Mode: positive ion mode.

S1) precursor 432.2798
87.0442:57 C4H7O2+
89.0597:999 C4H9O2+ from *CCOCCO
133.0648:100 C9H9O+
133.0859:586 C6H13O3+ from *CCOCCOCCO
134.0682:58
177.1120:144 C8H17O4+ from *CCOCCOCCOCCO
415.2537:120 C18H39O10+ (loss of NH3)
[M+NH4]+ of C18H38O10, probably Nonaethylene glycol, OCCOCCOCCOCCOCCOCCOCCOCCOCCO. Estimated probability 0.87. tR 195 s.
Ranked candidates for C18H38O10 [M+NH4]+: Nonaethylene glycol, OCCOCCOCCOCCOCCOCCOCCOCCOCCO 0.87; other 0.13

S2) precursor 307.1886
80.9479:178
81.0701:68 C6H9+
87.0442:440 C4H7O2+
89.0595:45
95.0854:183 C7H11+
97.0647:280 C6H9O+
107.0857:54 C8H11+
109.0647:111 C7H9O+ (loss of C9H19NaO3)
109.1011:163 C8H13+ (loss of C8H15NaO4)
113.0959:261 C7H13O+ (loss of C9H15NaO3)
119.0854:45 C9H11+ (loss of C7H17NaO4)
121.1017:44 C9H13+ (loss of C7H15NaO4)
135.0803:44 C9H11O+ (loss of C7H17NaO3)
137.0598:45 C8H9O2+ (loss of C8H19NaO2)
151.0749:50 C9H11O2+ (loss of C7H17NaO2)
155.1065:558 C9H15O2+ (loss of C7H13NaO2)
289.1779:186 C16H26NaO3+ (loss of H2O)
307.1880:999 precursor
Ion formula probably C16H28NaO4+. The call may need more than this one scan. Estimated probability 0.72. tR 196 s.

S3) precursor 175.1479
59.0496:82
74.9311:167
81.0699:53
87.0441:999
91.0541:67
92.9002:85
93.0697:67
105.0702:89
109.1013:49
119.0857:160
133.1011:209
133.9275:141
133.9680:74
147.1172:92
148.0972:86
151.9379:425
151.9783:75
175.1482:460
Ion formula probably C13H19+. This scan alone may not settle the call. Much of the strong signal is not assigned to this ion. tR 198 s.

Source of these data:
Source given for the study: environmental samples
MS platform: Q Exactive
Preparation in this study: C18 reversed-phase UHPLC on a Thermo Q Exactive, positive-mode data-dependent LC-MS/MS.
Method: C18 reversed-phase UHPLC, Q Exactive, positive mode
Title: EMP 500 Metabolomics
